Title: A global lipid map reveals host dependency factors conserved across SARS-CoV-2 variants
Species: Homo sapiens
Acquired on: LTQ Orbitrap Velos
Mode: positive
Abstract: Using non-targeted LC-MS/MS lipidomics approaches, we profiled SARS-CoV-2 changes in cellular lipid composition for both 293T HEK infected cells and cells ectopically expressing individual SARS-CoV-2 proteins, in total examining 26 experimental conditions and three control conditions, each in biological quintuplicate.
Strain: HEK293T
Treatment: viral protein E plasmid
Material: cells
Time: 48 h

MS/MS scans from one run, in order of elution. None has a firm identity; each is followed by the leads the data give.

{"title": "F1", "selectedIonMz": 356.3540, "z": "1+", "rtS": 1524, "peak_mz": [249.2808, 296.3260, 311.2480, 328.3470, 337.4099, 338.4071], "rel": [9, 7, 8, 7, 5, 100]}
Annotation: The ion is C22H46NO2+. Much of the strong signal is not assigned to this ion.

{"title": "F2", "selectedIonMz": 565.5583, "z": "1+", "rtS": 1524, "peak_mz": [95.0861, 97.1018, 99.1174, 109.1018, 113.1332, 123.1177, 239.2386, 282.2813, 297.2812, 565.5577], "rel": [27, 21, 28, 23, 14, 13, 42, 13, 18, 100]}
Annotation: Candidate ion formulas, none certain: C37H73O3+ (80% of fragment height). The first would be C37H72O3 as [M+H]+. If C37H73O3+: fragments: 297.2812 C19H37O2+, 239.2386 C16H31O+, 123.1177 C9H15+, 113.1332 C8H17+, 109.1018 C8H13+, 99.1174 C7H15+, 97.1018 C7H13+, 95.0861 C7H11+.

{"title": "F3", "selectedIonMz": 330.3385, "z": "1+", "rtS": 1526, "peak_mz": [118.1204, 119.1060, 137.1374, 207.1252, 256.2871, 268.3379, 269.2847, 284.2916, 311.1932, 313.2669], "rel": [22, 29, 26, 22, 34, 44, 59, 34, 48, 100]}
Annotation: The ion is C20H44NO2+. Much of the strong signal is not assigned to this ion.

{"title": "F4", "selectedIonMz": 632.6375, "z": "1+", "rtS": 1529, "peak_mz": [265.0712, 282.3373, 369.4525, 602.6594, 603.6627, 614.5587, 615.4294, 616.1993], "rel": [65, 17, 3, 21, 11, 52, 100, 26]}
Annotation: The ion is C42H82NO2+. A better scan would help confirm this. Much of the strong signal is not assigned to this ion.

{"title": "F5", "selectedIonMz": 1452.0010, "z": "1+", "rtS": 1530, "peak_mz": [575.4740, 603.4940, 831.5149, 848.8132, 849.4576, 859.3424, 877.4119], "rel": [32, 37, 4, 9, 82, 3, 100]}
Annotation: Best ion formula, uncertain: C79H146NaO17P2+. A better scan would help confirm this. Much of the strong signal is not assigned to this ion.

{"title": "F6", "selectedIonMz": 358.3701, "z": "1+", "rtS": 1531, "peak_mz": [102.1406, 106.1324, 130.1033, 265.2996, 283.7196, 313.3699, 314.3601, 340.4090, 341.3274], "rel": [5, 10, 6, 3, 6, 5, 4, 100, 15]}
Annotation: Best ion formula, uncertain: C22H48NO2+. Much of the strong signal is not assigned to this ion.

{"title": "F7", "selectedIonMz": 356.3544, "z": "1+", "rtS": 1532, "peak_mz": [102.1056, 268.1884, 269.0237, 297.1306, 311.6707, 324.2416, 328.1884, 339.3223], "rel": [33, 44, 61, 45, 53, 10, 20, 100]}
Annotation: The ion is C22H46NO2+. Much of the strong signal is not assigned to this ion.

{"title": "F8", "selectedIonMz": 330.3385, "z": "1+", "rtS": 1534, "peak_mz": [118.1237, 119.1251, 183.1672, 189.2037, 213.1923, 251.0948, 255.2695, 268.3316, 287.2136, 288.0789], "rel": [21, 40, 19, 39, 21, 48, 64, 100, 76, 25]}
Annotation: Best ion formula, uncertain: C20H44NO2+. Much of the strong signal is not assigned to this ion.
